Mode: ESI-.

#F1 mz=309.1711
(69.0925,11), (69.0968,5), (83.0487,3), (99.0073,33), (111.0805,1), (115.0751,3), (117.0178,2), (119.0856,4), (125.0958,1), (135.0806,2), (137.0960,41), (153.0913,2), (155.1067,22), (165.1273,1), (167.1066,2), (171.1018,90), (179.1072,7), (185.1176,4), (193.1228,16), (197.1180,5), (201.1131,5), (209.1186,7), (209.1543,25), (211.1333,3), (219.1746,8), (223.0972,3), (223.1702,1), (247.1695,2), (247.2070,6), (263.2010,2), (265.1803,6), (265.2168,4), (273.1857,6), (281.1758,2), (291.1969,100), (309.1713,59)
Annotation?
Ion formula C17H25O5-; adduct and structure open. This scan alone may not settle the call. The spectrum may be mixed. RT 75 s. CE 21.5.

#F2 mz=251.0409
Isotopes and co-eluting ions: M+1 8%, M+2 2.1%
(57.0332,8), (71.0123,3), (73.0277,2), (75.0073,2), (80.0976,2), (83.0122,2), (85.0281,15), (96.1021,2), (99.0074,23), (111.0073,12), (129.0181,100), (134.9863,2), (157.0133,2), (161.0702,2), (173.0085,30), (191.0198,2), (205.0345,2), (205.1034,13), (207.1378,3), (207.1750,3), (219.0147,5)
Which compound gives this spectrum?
Ion formula C8H11O9-; adduct and structure open. RT 82 s. CE 21.5.

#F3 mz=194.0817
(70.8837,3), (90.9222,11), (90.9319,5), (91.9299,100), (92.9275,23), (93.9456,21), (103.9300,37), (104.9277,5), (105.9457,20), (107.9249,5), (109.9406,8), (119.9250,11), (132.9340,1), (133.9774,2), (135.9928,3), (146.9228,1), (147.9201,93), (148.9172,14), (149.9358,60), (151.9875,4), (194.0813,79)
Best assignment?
Likely inorganic or metal-containing ion. (p = 0.80) The spectrum may be mixed. RT 74 s. CE 21.5.

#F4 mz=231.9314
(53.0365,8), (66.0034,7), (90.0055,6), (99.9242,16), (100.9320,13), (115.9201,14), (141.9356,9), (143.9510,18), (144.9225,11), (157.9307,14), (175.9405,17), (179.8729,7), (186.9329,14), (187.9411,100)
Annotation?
Likely inorganic or metal-containing ion. (p = 0.80). RT 81 s. CE 21.5.

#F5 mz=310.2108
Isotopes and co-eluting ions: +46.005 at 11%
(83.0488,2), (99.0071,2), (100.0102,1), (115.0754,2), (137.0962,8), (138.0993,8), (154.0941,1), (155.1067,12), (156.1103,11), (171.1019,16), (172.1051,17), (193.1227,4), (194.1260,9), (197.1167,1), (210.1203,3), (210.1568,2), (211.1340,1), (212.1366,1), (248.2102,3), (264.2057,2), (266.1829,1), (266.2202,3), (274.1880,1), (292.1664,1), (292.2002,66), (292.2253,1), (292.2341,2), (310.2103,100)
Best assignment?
Ion formula C18H29O4-; adduct and structure open. The selected precursor is its M+1 isotope peak. RT 79 s. CE 21.5.

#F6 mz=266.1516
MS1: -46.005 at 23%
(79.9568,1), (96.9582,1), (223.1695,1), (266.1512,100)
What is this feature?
Ion formula probably C12H25O4S-. The selected precursor is its M+1 isotope peak. RT 77 s. CE 21.5.

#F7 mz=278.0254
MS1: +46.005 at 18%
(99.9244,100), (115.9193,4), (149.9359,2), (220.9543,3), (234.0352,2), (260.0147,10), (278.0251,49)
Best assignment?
Likely inorganic or metal-containing ion. (p = 0.80). RT 75 s. CE 21.5.

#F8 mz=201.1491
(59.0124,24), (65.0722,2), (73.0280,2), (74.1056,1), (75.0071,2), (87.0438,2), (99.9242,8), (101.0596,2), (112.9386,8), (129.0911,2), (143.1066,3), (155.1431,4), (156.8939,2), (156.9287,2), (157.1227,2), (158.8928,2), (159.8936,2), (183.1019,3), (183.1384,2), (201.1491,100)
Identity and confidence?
Ion formula probably C11H21O3-. RT 75 s. CE 21.5.

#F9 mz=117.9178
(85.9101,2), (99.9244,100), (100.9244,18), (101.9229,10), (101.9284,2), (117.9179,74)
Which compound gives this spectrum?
Likely inorganic or metal-containing ion. This scan alone may not settle the call. (p = 0.78) The spectrum may be mixed. RT 76 s. CE 21.5.

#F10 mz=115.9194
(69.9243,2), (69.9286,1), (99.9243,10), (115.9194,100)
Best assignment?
Likely inorganic or metal-containing ion. This scan alone may not settle the call. (p = 0.78). RT 77 s. CE 21.5.

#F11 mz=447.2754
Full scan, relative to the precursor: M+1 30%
(59.0123,5), (101.0594,3), (112.9847,1), (152.9948,1), (179.1072,4), (223.1700,100) C14H23O2-, (223.1930,2), (225.0070,4), (267.1305,2), (267.1603,75) C15H23O4-, (267.1898,2), (300.0280,8), (301.0356,12), (325.0998,1), (387.2559,4)
Identity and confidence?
Ion formula probably C26H39O6-. (p = 0.66). RT 74 s. CE 21.5.

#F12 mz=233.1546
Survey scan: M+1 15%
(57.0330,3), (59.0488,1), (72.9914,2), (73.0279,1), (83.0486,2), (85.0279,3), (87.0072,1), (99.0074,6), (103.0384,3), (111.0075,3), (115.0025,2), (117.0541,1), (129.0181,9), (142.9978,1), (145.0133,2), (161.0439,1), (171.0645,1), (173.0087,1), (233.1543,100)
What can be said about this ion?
Ion formula probably C15H21O2-. Another ion of the same compound would help confirm this. RT 78 s. CE 21.5.

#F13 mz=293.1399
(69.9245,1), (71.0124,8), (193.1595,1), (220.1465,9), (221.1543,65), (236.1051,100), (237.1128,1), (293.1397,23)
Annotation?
Ranked ion formulas (unconfirmed): C16H21O5- 0.94. If right, neutral C16H22O5, [M-H]-. The spectrum may be mixed. RT 78 s. CE 21.5.

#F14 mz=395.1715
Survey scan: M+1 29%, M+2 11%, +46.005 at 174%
(55.0175,4), (59.0123,6), (71.0040,2), (83.0124,13), (89.0229,7), (99.0074,43), (112.9863,10), (139.0025,20), (142.9975,35), (154.9976,41), (173.0082,22) C6H5O6-, (174.9536,7), (175.0242,3), (176.0270,3), (177.0280,4), (181.0131,5), (190.2408,2), (193.0144,3), (194.0211,27) C9H6O5-•, (213.8674,2), (215.1664,2), (232.7535,3), (265.1474,6), (270.0264,2), (275.0922,4) C15H15O5-, (311.2229,6), (333.1714,3), (334.1678,3), (335.1512,17), (335.1689,21), (349.2019,3), (349.2526,3), (359.0887,6), (377.1606,100) C20H25O7-
Annotation?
Ion formula probably C20H27O8-. (p = 0.64). RT 75 s. CE 21.5.

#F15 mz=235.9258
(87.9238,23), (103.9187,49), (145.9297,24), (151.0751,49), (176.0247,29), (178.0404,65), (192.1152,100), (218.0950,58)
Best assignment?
Likely inorganic or metal-containing ion. This scan alone may not settle the call. (p = 0.78) The spectrum may be mixed. RT 81 s. CE 21.5.

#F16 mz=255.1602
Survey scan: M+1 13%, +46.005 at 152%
(52.9988,1), (59.0123,28), (85.0841,1), (99.0801,1), (101.0594,45), (114.0504,1), (116.9271,5), (125.0596,7), (125.0962,2), (129.0543,2), (141.0905,3), (153.0907,3), (154.0994,2), (195.1388,2), (198.0892,9), (211.1699,100) C13H23O2-, (211.1990,1), (213.1493,4) C12H21O3-, (237.1495,7) C14H21O3-, (255.1601,82) precursor
Annotation?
Ion C14H23O4-, likely [M-H]- of C14H24O4; structure open. (p = 0.77). RT 77 s. CE 21.5.

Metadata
Source: Solanum lycopersicum
MS platform: Thermo Q Exactive Plus Orbitrap
Extract: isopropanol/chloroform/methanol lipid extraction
Treatment: hypoxia (48 h waterlogging)
Material: roots
Strain: Moneymaker
Method: C30 reversed phase, negative mode
Sample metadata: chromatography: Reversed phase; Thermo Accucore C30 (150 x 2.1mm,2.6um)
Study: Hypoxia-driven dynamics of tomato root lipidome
